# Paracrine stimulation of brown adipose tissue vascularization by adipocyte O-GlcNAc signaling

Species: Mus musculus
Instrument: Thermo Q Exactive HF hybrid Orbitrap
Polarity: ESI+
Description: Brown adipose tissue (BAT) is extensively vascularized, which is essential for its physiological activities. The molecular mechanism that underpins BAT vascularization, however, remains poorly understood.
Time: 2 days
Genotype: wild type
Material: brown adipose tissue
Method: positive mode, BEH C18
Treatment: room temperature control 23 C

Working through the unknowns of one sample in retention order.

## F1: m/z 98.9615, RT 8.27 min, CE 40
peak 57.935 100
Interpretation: Reads as inorganic or metal-containing ion. Confidence 0.80.

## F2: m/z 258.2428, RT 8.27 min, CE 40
peak 57.070 2 (C4H9+) | peak 71.086 2 (C5H11+) | peak 198.222 39 (C13H28N+ loss of C2H4O2) | peak 258.243 100 (precursor)
Interpretation: [M+H]+ of C15H31NO2; a weak lead is 3-(dodecylamino)propanoic acid, CCCCCCCCCCCCNCCC(=O)O or something close to it. Confidence 0.52.
Candidates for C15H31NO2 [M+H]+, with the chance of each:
3-(dodecylamino)propanoic acid, CCCCCCCCCCCCNCCC(=O)O: 0.52
not listed: 0.48

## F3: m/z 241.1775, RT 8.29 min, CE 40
peak 67.055 6 (C5H7+) | peak 69.070 8 (C5H9+) | peak 81.031 100 (C3H6NaO+) | peak 81.070 8 (C6H9+) | peak 95.086 7 (C7H11+) | peak 107.086 5 (C8H11+) | peak 109.101 6 (C8H13+) | peak 110.071 11 | peak 121.101 4 (C9H13+) | peak 139.073 4 (C6H12NaO2+) | peak 149.133 5 (C11H17+ loss of CH9NaO3) | peak 153.089 27 (C7H14NaO2+ loss of C5H12O) | peak 241.178 13 (precursor)
Interpretation: Ion formula probably C12H26NaO3+. This spectrum alone may not be enough to confirm it. Confidence 0.54.

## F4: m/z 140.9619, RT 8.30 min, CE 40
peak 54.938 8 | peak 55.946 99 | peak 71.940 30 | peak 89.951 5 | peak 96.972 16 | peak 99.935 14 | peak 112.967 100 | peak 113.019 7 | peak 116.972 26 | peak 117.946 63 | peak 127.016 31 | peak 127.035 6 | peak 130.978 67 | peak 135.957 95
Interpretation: Reads as inorganic or metal-containing ion. Confidence 0.80.

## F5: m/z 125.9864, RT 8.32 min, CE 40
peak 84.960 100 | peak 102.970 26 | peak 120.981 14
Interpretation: Probably not a sample metabolite as such: calcium adduct ion, CaC3H4NO2+. Confidence 0.65.

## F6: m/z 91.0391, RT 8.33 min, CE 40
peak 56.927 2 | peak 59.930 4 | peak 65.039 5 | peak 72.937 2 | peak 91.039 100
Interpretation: Ion formula probably C3H7O3+.

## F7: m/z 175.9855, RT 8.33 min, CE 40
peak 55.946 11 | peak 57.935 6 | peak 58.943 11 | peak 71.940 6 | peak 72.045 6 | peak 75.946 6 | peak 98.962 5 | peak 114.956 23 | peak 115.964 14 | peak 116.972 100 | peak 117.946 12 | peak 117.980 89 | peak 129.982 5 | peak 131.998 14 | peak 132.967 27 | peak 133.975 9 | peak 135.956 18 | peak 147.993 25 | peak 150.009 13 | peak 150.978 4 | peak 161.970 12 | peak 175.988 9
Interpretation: Reads as inorganic or metal-containing ion. Confidence 0.80.

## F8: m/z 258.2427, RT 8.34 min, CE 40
peak 57.070 2 (C4H9+) | peak 198.222 40 (C13H28N+ loss of C2H4O2) | peak 258.243 100 (precursor)
Interpretation: [M+H]+ of C15H31NO2; a weak lead is 3-(dodecylamino)propanoic acid, CCCCCCCCCCCCNCCC(=O)O or something close to it. Likely class: Carboxylic acids and derivatives. Confidence 0.52.
Candidates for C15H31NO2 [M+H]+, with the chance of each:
3-(dodecylamino)propanoic acid, CCCCCCCCCCCCNCCC(=O)O: 0.52
not listed: 0.48

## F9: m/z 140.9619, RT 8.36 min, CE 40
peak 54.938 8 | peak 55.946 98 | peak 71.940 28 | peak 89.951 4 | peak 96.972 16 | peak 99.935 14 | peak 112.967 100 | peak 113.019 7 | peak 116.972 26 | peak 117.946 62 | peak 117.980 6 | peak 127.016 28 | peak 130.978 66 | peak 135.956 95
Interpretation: Reads as inorganic or metal-containing ion. Confidence 0.80.

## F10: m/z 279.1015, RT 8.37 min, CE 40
peak 67.054 26 (C5H7+) | peak 81.070 34 (C6H9+) | peak 85.101 8 | peak 95.086 27 | peak 105.034 8 (C7H5O+) | peak 109.101 11 | peak 113.096 9 | peak 149.024 19 (C8H5O3+) | peak 152.062 11 (C12H8+•) | peak 165.070 16 (C13H9+) | peak 167.086 100 (C13H11+) | peak 177.070 29 (C14H9+) | peak 178.078 35 (C14H10+•) | peak 179.086 16 (C14H11+) | peak 194.073 11 (C14H10O+•) | peak 195.081 70 (C14H11O+ loss of C4H4O2) | peak 205.065 13 (C15H9O+ loss of C3H6O2) | peak 205.077 9 | peak 219.057 8 | peak 223.076 99 (C15H11O2+ loss of C3H4O) | peak 233.060 23 (C16H9O2+ loss of C2H6O) | peak 251.070 93 (C16H11O3+ loss of C2H4)
Interpretation: [M+H]+ of C18H14O3; a weak lead is 2-ethoxy-3-phenylnaphthalene-1,4-dione, CCOC1=C(c2ccccc2)C(=O)c2ccccc2C1=O or something close to it. Confidence 0.51.
Candidates, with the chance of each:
2-ethoxy-3-phenylnaphthalene-1,4-dione, CCOC1=C(c2ccccc2)C(=O)c2ccccc2C1=O as [M+H]+: 0.30
2-ethoxy-6-phenylnaphthalene-1,4-dione, CCOC1=CC(=O)c2cc(-c3ccccc3)ccc2C1=O as [M+H]+: 0.07
ethyl 2-[3-(2-hydroxyphenyl)prop-2-enoyl]benzoate, CCOC(=O)c1ccccc1C(=O)C=Cc1ccccc1O as [M+H-H2O]+: 0.04
CCOC1=C(c2ccccc2)C(=O)C(=O)c2ccccc21 as [M+H]+ (in silico): 0.03
not listed: 0.56

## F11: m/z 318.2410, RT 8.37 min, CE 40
peak 100.075 35 (C5H10NO+) | peak 112.075 30 (C6H10NO+) | peak 126.091 3 (C7H12NO+) | peak 282.221 2 | peak 300.231 4 (C18H31NNaO+ loss of H2O) | peak 318.241 100 (precursor)
Interpretation: Ion formula probably C18H33NNaO2+. Another ion of the same compound would help confirm this. Confidence 0.84.

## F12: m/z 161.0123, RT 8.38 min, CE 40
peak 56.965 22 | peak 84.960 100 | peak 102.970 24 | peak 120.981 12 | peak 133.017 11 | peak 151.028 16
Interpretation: Probably not a sample metabolite as such: calcium adduct ion, CaC4H9O4+. Confidence 0.79.

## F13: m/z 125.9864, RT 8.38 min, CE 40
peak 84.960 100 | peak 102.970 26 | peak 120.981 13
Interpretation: Probably not a sample metabolite as such: calcium adduct ion, CaC3H4NO2+. Confidence 0.65.

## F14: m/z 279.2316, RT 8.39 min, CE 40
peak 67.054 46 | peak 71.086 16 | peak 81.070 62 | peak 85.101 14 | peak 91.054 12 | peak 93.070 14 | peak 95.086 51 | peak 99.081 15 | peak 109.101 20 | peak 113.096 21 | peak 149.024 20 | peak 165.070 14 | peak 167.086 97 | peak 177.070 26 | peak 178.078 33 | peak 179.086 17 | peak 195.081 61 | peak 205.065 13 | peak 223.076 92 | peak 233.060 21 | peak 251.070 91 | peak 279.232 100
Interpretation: Ion formula C18H31O2+; adduct and structure open. This scan alone may not settle the call. Much of the strong signal is not assigned to this ion. The spectrum may be mixed.

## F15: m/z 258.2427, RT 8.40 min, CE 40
peak 57.070 3 (C4H9+) | peak 198.222 40 (C13H28N+ loss of C2H4O2) | peak 258.243 100 (precursor)
Interpretation: [M+H]+ of C15H31NO2; a weak lead is 3-(dodecylamino)propanoic acid, CCCCCCCCCCCCNCCC(=O)O or something close to it. Likely class: Carboxylic acids and derivatives. Confidence 0.52.
Candidates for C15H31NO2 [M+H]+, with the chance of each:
3-(dodecylamino)propanoic acid, CCCCCCCCCCCCNCCC(=O)O: 0.52
not listed: 0.48
